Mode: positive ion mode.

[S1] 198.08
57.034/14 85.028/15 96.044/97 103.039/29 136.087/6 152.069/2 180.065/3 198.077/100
By mass alone: 136.087 C7H10N3+. Retention time: 587 s.

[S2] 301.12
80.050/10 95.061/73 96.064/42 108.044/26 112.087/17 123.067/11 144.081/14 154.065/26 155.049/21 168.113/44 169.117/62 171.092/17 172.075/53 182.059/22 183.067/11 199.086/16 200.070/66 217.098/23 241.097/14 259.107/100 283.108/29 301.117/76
By mass alone: 171.092 C11H11N2+, 108.044 C6H6NO+, 95.061 C5H7N2+, 80.050 C5H6N+. Retention time: 443 s.

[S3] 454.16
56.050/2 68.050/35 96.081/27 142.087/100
By mass alone: 142.087 C7H12NO2+, 96.081 C6H10N+, 68.050 C4H6N+. Retention time: 462 s.

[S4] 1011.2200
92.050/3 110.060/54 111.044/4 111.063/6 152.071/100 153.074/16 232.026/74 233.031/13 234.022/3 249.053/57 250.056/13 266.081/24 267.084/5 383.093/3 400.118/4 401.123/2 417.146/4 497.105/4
By mass alone: 152.071 C8H10NO2+, 110.060 C6H8NO+. Retention time: 437 s.

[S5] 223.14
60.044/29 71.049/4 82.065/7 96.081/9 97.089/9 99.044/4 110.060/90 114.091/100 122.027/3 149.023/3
By mass alone: 114.091 C6H12NO+, 96.081 C6H10N+, 60.044 C2H6NO+. Retention time: 520 s.

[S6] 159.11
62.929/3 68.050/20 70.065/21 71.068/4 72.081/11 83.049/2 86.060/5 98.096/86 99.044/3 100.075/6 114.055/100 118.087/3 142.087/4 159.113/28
No annotation. Retention time: 493 s.

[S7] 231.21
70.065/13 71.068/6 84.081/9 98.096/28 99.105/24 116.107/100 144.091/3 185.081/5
The ion at 116.107 would be the monomer if this is a proton-bound dimer. Retention time: 505 s.

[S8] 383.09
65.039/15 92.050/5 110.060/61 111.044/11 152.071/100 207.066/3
By mass alone: 152.071 C8H10NO2+, 111.044 C6H7O2+, 110.060 C6H8NO+, 65.039 C5H5+. Retention time: 439 s.

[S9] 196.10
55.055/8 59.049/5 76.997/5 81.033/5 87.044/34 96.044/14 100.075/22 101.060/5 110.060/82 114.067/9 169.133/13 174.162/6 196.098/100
By mass alone: 59.049 C3H7O+. Retention time: 532 s.

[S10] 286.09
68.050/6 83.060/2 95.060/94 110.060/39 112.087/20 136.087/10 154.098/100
By mass alone: 154.098 C7H12N3O+, 136.087 C7H10N3+, 112.087 C5H10N3+, 110.060 C6H8NO+, 95.060 C5H7N2+, 68.050 C4H6N+. Retention time: 493 s.

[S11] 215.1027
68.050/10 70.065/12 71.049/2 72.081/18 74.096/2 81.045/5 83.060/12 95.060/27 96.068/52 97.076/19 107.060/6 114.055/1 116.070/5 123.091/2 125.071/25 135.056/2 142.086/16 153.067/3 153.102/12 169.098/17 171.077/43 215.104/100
By mass alone: 153.102 C8H13N2O+, 142.086 C7H12NO2+, 125.071 C6H9N2O+, 107.060 C6H7N2+, 97.076 C5H9N2+, 95.060 C5H7N2+, 83.060 C4H7N2+, 81.045 C4H5N2+, 72.081 C4H10N+, 70.065 C4H8N+, 68.050 C4H6N+. Often a marker: 70.065 (proline immonium); isomers are possible. Retention time: 445 s.

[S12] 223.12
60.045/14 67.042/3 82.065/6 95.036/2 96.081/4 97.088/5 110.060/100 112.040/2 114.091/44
By mass alone: 114.091 C6H12NO+, 110.060 C6H8NO+, 82.065 C5H8N+, 60.045 C2H6NO+. Retention time: 527 s.

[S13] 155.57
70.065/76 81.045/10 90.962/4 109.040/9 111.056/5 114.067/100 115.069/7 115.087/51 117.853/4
No annotation. Retention time: 577 s.

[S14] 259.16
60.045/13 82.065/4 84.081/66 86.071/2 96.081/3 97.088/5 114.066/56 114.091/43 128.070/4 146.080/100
By mass alone: 114.091 C6H12NO+, 114.066 C4H8N3O+, 84.081 C5H10N+, 60.045 C2H6NO+. Often a marker: 84.081 (lysine or pipecolate immonium); isomers are possible. Retention time: 522 s.

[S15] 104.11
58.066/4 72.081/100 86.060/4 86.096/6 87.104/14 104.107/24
No confident match or formula. Retention time: 502 s.

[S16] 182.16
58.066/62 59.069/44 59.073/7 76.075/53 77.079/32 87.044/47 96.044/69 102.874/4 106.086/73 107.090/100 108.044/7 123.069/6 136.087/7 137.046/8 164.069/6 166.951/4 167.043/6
Not annotated. Retention time: 587 s.

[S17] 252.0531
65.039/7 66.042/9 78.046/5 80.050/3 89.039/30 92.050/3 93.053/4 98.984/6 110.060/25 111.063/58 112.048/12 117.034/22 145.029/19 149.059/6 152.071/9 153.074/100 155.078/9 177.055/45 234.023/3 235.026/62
By mass alone: 110.060 C6H8NO+, 89.039 C7H5+, 65.039 C5H5+. Retention time: 438 s.

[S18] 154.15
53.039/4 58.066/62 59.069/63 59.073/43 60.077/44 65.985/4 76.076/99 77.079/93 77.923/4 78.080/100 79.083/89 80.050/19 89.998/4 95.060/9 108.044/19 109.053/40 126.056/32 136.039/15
Unknown. Retention time: 578 s.

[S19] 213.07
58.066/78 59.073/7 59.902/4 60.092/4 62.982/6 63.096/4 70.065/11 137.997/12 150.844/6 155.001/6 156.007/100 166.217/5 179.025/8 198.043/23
By mass alone: 70.065 C4H8N+, 58.066 C3H8N+. Retention time: 577 s.

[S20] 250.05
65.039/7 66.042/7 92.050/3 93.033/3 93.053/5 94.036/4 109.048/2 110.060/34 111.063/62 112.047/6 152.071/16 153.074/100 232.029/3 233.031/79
By mass alone: 152.071 C8H10NO2+, 110.060 C6H8NO+, 65.039 C5H5+. Retention time: 437 s.

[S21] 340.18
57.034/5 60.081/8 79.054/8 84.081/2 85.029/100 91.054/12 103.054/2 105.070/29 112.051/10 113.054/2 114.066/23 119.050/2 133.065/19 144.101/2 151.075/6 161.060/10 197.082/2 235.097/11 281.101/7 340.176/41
By mass alone: 112.051 C4H6N3O+, 105.070 C8H9+, 91.054 C7H7+, 85.029 C4H5O2+, 79.054 C6H7+, 60.081 C3H10N+, 57.034 C3H5O+. Often a marker: 85.029 (the acylcarnitine marker); isomers are possible. Retention time: 542 s.

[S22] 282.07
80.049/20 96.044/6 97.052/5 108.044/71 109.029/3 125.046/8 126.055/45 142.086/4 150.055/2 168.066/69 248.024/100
By mass alone: 126.055 C6H8NO2+, 108.044 C6H6NO+, 96.044 C5H6NO+, 80.049 C5H6N+. Retention time: 464 s.

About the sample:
Source: Homo sapiens
Mass spectrometer: Q Exactive
Material: urine
Extract: chloroform/methanol/water (1:3:1)
Method: pHILIC, Q Exactive, positive mode MS/MS
Clinical group: resistant hypertension patients
Smoking: NonSmoker
Title: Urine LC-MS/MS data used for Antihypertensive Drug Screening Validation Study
